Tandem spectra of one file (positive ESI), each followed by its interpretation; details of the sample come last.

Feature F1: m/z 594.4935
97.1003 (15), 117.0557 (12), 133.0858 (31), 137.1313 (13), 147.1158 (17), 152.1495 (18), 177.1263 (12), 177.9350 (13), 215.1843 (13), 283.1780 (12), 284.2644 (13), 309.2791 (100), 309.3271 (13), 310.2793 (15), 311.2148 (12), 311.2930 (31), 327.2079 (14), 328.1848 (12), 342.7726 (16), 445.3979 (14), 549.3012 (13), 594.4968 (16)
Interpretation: Tentative composition C32H68NO8+. This ion alone may not settle the call. tR 8.1 min.

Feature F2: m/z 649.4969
109.0976 (10), 121.0994 (18), 123.1156 (15, C9H15+), 147.1168 (13, C11H15+), 149.1303 (22), 161.1326 (11, C12H17+), 171.0791 (10, C12H11O+), 175.1495 (14), 177.1634 (23, C13H21+), 187.0744 (100, C12H11O2+), 187.1464 (14, C14H19+), 188.0782 (11), 191.1803 (10, C14H23+), 195.0743 (10), 203.1811 (12), 213.0903 (13, C14H13O2+), 241.1256 (12), 253.1237 (24, C17H17O2+), 309.2773 (15, C20H37O2+), 310.2778 (10), 397.3940 (11), 649.4946 (11, C46H65O2+ (precursor))
Interpretation: Ion C46H65O2+, likely [M+H]+ of C46H64O2; structure open. Class: Prenol lipids. tR 8.8 min.
Possible structures for C46H64O2 [M+H]+ (probability): menaquinone-7, CC(C)=CCCC(C)=CCCC(C)=CCCC(C)=CCCC(C)=CCCC(C)=CCCC(C)=CCC1=C(C)C(=O)c2ccccc2C1=O, p=0.46 | CC(C)=CCCC(C)=CCCC(C)=CCCC(C)=CC(CC=C(C)CCC=C(C)CCC=C(C)C)C1=C(C)C(=O)c2ccccc2C1=O, p=0.11 | none of these, p=0.43

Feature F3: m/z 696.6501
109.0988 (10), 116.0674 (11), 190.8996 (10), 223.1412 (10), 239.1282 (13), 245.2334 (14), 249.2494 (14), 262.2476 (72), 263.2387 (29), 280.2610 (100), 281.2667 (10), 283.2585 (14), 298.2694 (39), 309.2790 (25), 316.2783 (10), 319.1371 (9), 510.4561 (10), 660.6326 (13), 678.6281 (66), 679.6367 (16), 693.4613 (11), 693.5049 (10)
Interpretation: A weak lead: Cer 43:1;O4, C43H85NO5, [M+H]+. tR 8.9 min.

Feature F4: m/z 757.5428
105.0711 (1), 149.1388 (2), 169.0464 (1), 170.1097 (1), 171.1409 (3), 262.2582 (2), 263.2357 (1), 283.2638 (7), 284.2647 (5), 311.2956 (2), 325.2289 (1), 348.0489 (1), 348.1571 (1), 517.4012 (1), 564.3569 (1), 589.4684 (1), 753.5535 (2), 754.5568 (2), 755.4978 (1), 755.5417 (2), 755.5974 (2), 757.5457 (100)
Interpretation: By mass alone: 149.1388 C5H17N4O+. tR 9.1 min.

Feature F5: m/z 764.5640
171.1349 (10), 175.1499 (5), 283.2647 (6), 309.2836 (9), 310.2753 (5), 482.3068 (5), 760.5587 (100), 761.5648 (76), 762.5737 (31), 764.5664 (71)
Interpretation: Ion formula C42H79NNaO9+; adduct and structure open. This ion alone may not settle the call. Much of the strong signal is not assigned to this ion. tR 9.1 min.

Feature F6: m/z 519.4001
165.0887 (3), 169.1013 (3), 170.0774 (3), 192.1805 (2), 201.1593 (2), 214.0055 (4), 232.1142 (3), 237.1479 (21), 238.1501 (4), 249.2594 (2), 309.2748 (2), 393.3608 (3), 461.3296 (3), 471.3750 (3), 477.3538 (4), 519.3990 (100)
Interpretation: Losses from the precursor: C3H6 to 477.3538. By mass alone: 169.1013 C13H13+. tR 9.3 min.

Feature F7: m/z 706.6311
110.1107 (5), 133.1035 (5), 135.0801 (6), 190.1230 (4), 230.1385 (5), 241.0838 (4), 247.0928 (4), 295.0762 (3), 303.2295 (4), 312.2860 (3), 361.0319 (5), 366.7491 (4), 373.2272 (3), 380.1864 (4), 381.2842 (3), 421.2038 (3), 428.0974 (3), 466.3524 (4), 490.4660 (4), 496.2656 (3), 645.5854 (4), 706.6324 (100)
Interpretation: Ion formula C42H85NNaO5+; adduct and structure open. This ion alone may not settle the call. tR 9.3 min.

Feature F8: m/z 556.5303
99.9857 (8), 109.1017 (13, C8H13+), 135.1141 (7), 149.1192 (6), 154.0608 (9), 226.2599 (7), 230.1024 (6), 244.1290 (8), 252.2715 (8), 256.2649 (10, C16H34NO+), 264.2681 (100, C18H34N+), 265.2660 (19), 270.2867 (8), 280.2603 (8), 282.2810 (34), 283.2791 (10), 300.2913 (27, C18H38NO2+), 301.2931 (8), 323.1566 (8), 385.1482 (6), 435.0040 (7), 538.5156 (23, C34H68NO3+ (loss of H2O))
Interpretation: Probably Cer 34:0;O3, C34H69NO4, as [M+H]+. tR 9.5 min.

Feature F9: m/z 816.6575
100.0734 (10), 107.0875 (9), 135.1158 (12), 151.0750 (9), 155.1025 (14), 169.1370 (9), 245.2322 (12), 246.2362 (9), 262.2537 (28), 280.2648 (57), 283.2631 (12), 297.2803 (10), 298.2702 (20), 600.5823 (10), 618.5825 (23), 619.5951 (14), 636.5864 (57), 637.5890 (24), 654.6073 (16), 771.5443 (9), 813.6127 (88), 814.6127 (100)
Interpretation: Tentative composition C46H90NO10+. tR 9.9 min.

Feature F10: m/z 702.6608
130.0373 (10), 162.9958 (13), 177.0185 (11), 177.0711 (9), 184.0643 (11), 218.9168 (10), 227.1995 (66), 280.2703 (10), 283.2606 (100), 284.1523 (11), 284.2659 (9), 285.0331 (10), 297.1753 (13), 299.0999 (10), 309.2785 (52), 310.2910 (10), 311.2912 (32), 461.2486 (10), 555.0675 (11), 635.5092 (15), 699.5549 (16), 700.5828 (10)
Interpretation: Tentative formulas, best first: C42H88NO6+, score 0.46. tR 10.1 min.

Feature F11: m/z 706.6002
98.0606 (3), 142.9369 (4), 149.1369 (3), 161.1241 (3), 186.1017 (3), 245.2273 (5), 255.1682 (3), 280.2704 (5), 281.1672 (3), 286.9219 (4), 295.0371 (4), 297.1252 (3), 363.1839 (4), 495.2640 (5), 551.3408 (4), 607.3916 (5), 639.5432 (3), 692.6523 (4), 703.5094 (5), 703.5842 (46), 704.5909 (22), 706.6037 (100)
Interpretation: By mass alone: 98.0606 C5H8NO+. tR 10.2 min.

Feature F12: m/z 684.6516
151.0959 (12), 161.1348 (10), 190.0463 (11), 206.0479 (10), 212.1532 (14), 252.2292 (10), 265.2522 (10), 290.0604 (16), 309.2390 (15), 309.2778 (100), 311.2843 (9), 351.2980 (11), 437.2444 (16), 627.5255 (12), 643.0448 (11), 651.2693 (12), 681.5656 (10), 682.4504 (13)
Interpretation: Tentative composition C42H86NO5+. A better scan would help confirm this. Much of the strong signal is not assigned to this ion. tR 10.6 min.

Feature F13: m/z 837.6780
311.2959 (1, C20H39O2+), 312.2955 (1), 837.6780 (100, C48H94NaO9+ (precursor))
Interpretation: Tentative composition C48H94NaO9+. tR 11.2 min.
Possible structures for C48H94O9 [M+Na]+ (probability): CCCCCCCCCCCCCCCCCC(=O)OCCOCCOCCOCCOCCOCCOC(=O)CCCCCCCCCCCCCCCCC, p=0.49 | none of these, p=0.51

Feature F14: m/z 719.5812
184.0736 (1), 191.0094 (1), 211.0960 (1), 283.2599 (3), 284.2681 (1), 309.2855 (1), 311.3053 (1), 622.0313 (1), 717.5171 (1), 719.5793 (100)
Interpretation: Ion formula C44H79O7+; adduct and structure open. A better scan would help confirm this. tR 11.6 min.

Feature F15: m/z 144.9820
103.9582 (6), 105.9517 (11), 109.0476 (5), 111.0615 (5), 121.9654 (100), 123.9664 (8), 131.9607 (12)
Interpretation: Reads as inorganic or metal-containing ion. tR 12.2 min.

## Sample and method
Organism or sample type: Actinomycetes
Study design: Actinomycete strains were extracted with different solvents and profiled by LC-MS/MS to mine peptides and other novel compounds. The design compares extracts of several strains and extraction fractions.
Dataset: T ISH SEVEN STRAIN MODELLING
